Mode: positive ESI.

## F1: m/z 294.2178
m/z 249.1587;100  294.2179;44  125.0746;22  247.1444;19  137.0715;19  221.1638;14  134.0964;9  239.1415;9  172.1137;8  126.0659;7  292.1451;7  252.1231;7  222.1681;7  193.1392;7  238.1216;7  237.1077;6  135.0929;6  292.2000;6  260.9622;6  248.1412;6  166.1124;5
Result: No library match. Formula candidates: C16H28N3O2+, score 0.15. Precursor loses C2H7N to 249.1587. Small ions: 134.0964 C9H12N+, 126.0659 C5H8N3O+. Elutes at 757 s.

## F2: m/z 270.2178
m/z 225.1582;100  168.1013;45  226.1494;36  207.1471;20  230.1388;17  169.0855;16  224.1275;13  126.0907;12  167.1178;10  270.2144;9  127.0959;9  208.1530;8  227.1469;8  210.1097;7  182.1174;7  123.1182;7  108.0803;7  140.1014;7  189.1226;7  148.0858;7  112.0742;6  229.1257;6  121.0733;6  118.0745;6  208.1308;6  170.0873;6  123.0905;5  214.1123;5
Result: The ion is C14H28N3O2+. A better scan would help confirm this. Elutes at 780 s.

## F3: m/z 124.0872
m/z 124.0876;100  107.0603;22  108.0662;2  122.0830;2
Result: Ion C6H10N3+, likely [M+H]+ of C6H9N3; structure open. (p = 0.79). Elutes at 784 s.
Peaks: m/z 107.0603 C6H7N2+ (NH3 lost)
Ranked candidates for C6H9N3 [M+H]+: benzene-1,3,5-triamine, Nc1cc(N)cc(N)c1, p=0.18 | benzene-1,2,4-triamine, Nc1ccc(N)c(N)c1, p=0.13 | something else, p=0.69

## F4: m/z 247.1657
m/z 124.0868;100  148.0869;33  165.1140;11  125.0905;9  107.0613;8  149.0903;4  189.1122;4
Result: Tentative composition C12H19N6+. (p = 0.74). Elutes at 786 s.
Peaks: m/z 189.1122 C10H13N4+ (C2H6N2 lost) | m/z 165.1140 C8H13N4+ (C4H6N2 lost) | m/z 148.0869 C8H10N3+ (C4H9N3 lost) | m/z 124.0868 C6H10N3+ | m/z 107.0613 C6H7N2+

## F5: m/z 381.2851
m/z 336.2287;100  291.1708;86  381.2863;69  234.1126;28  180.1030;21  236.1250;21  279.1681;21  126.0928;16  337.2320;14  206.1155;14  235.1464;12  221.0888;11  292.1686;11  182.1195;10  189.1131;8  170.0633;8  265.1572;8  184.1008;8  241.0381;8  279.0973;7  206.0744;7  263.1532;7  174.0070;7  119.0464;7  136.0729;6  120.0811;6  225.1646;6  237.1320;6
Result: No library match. No confident formula. Precursor loses C2H7N to 336.2287. Small ions: 120.0811 C8H10N+. Elutes at 787 s.

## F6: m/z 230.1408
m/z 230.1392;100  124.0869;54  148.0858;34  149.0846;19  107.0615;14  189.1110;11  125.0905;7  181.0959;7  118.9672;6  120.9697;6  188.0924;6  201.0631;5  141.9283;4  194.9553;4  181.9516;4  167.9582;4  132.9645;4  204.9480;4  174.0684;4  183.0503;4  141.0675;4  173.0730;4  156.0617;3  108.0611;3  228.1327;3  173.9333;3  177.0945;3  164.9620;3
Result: The ion is C12H16N5+. A better scan would help confirm this. Elutes at 788 s.

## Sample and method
Acquired on: maXis
Study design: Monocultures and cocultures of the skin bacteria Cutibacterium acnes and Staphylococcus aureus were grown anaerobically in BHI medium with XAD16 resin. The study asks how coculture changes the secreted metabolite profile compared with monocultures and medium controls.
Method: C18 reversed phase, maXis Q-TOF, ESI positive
Run type: medium control
Medium: BHI with XAD16
Extract: methanol-water (4:1)
Dataset: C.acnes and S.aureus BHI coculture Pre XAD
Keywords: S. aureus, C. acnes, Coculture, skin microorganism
